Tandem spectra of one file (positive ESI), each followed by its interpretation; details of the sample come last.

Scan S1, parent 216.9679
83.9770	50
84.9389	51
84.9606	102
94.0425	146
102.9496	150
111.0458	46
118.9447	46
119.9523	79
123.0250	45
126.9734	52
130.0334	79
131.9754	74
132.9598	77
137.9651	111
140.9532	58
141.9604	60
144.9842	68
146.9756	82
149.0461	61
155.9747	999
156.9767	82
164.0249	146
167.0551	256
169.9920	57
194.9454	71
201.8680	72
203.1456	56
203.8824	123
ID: Reads as inorganic or metal-containing ion. Confidence 0.80. RT = 0.1 min

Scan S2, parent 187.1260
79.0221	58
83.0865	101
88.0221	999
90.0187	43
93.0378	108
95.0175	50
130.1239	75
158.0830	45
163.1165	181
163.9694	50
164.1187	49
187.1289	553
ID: Low-mass fragments fit 83.0865 C6H11+. Candidate ion formulas, none certain: C9H19N2S+ (score 0.31, explains 36%). RT = 0.5 min

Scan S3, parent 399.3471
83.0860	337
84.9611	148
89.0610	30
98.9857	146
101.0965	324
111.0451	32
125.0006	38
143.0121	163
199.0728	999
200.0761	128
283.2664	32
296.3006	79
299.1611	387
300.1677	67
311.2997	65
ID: Low-mass fragments fit 101.0965 C6H13O+, 83.0860 C6H11+. RT = 0.5 min

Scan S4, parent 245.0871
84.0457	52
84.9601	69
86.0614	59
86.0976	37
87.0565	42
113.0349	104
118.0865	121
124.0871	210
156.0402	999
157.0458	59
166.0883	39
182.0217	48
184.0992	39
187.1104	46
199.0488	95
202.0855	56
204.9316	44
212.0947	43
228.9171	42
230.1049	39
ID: Low-mass fragments fit 118.0865 C5H12NO2+, 113.0349 C4H5N2O2+. RT = 0.6 min

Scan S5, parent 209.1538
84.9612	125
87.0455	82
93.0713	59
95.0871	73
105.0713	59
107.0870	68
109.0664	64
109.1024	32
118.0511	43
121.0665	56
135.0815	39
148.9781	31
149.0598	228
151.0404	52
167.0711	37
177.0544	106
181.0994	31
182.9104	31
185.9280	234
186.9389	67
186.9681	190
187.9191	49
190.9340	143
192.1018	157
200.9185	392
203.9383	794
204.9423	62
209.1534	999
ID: Best ion formula, uncertain: C13H21O2+. Much of the strong signal is not assigned to this ion. RT = 0.6 min

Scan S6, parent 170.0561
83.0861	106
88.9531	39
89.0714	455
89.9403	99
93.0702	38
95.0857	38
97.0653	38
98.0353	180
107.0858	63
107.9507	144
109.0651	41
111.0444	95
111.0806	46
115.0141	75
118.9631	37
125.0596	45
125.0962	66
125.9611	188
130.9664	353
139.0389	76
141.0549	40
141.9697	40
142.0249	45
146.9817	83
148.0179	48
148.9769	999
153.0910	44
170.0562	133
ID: Low-mass fragments fit 111.0444 C6H7O2+, 89.0714 C3H9N2O+. RT = 0.7 min

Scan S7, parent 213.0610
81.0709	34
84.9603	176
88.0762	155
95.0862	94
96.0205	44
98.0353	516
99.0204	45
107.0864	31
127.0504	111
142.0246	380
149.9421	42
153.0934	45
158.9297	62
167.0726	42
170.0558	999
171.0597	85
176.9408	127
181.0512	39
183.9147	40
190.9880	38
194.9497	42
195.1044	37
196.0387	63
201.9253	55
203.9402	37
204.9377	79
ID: Precursor loses HNCO to 170.0558. Low-mass fragments fit 170.0558 C6H8N3O3+, 127.0504 C5H7N2O2+. Candidate ion formulas, none certain: C7H9N4O4+ (score 0.13, explains 42%). RT = 0.7 min

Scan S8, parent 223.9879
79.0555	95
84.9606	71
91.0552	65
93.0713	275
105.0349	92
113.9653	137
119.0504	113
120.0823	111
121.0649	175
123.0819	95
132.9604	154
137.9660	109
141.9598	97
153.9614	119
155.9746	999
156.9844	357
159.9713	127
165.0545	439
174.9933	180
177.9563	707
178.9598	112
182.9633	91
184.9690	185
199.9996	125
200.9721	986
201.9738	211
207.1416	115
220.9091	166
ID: Reads as inorganic or metal-containing ion. Confidence 0.80. RT = 0.9 min

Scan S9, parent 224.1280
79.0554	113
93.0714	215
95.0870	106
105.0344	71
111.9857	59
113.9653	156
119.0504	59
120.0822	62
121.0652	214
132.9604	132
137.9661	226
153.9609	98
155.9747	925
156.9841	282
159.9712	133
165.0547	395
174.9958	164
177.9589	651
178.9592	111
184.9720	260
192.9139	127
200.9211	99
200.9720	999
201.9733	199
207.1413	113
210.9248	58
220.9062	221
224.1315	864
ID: Precursor loses C3H9N to 165.0547. Low-mass fragments fit 121.0652 C8H9O+. RT = 1.0 min

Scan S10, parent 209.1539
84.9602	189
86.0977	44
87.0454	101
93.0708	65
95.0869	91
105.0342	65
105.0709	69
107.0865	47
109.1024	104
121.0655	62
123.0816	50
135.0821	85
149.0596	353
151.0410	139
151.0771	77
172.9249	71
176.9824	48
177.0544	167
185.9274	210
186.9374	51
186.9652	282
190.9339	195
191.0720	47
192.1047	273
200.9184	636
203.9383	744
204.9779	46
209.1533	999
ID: Best ion formula, uncertain: C13H21O2+. Much of the strong signal is not assigned to this ion. RT = 1.2 min

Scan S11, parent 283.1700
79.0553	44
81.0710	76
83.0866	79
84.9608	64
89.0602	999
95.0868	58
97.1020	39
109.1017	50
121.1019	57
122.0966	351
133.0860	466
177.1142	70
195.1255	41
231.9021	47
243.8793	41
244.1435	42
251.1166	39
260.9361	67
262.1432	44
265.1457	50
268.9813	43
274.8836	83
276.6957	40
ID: Low-mass fragments fit 122.0966 C8H12N+, 121.1019 C9H13+, 109.1017 C8H13+, 89.0602 C4H9O2+, 83.0866 C6H11+. Possible markers: 89.0602 (polyethylene glycol unit). RT = 1.3 min

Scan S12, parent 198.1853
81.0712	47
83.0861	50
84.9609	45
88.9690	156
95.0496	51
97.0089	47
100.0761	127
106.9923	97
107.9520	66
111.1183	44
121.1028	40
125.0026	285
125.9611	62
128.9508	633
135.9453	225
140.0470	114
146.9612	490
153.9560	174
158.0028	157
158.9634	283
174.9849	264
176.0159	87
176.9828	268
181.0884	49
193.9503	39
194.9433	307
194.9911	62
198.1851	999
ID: Best ion formula, uncertain: C12H24NO+. This spectrum alone may not be enough to confirm it. Much of the strong signal is not assigned to this ion. RT = 1.8 min

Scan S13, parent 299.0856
84.0454	25	C4H6NO+
87.0451	18
89.0601	76
102.0563	67
133.0876	46
213.0473	77	C12H9N2S+
214.0568	22
222.1167	15
255.0709	31
255.0946	492	C15H15N2S+
256.0976	121
276.9020	15
283.1791	45
285.0293	18
299.0842	999	C16H15N2O2S+ precursor
ID: Best ion formula, uncertain: C16H15N2O2S+. This scan alone may not settle the call. Confidence 0.70. RT = 2.3 min

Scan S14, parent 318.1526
84.0449	999	C4H6NO+
85.0492	47
86.0968	435	C5H12N+
95.1185	46
97.1028	210
102.0554	722	C4H8NO2+
125.0976	263
130.0499	942	C5H8NO3+
132.0816	69	C9H10N+
135.0815	53	C9H11O+
144.0818	96	C10H10N+
148.0604	576	C5H10NO4+
152.1084	50
159.0935	276
170.0623	49
170.1195	213
171.1029	52	C9H15O3+
188.0734	304
189.1146	342	C12H15NO+•
205.1004	185
206.1032	64
254.1428	191
267.8864	174
272.1500	65	C13H22NO5+
285.8970	87
295.8771	53
300.1479	278
301.1577	263
ID: Likely formula C14H23NO7 ([M+H]+, ion C14H24NO7+). This scan alone may not settle the call. Confidence 0.75. RT = 2.3 min.
Possible structures for C14H23NO7 [M+H]+ (probability): O=C(O)CCCCCCCC(=O)NC(CCC(=O)O)C(=O)O (in silico): 16%; other: 84%

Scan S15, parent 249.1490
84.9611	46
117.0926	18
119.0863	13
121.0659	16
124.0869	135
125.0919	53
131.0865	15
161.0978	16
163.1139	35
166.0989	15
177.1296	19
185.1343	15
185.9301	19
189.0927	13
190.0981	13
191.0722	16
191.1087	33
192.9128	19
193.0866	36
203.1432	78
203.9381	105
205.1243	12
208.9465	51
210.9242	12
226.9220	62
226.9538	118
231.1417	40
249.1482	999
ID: Best ion formula, uncertain: C15H21O3+. RT = 2.4 min

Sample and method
Organism listed for the study: Homo sapiens
Instrument: Q Exactive
Study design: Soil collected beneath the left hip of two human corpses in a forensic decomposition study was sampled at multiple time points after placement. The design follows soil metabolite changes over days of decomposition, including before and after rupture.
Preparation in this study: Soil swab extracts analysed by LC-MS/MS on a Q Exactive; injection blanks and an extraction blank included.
Material: soil beneath corpse left hip
Health: post rupture
Time: 6 days since placement
Treatment: corpse decomposition
Setting: pine forest
Data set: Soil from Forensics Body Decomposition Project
Tags: Corpse, Swab, Decomposition
